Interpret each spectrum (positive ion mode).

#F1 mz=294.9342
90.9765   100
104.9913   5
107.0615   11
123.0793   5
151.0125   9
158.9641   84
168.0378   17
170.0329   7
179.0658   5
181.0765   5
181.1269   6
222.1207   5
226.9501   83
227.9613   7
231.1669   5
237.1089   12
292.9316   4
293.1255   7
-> Reads as inorganic or metal-containing ion. Eluted at 10.1 min.

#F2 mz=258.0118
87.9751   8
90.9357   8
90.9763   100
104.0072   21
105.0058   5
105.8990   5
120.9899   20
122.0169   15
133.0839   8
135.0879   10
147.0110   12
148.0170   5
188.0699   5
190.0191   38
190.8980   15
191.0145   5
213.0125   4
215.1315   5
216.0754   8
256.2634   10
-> Reads as inorganic or metal-containing ion. Eluted at 10.2 min.

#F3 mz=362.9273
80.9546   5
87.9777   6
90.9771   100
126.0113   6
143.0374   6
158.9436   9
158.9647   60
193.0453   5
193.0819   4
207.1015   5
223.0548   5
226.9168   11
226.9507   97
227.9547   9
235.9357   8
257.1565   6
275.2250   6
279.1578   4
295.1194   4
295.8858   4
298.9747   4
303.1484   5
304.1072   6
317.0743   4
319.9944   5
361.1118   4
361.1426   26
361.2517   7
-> Reads as inorganic or metal-containing ion. Eluted at 10.1 min.

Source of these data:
Sample origin: Homo sapiens
Instrument: impact
Material: feces
Method: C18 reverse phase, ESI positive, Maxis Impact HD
Time: day 18
Clinical group: healthy
Extract: ethanol-water (9:1)
Title: Malawi Legume Study
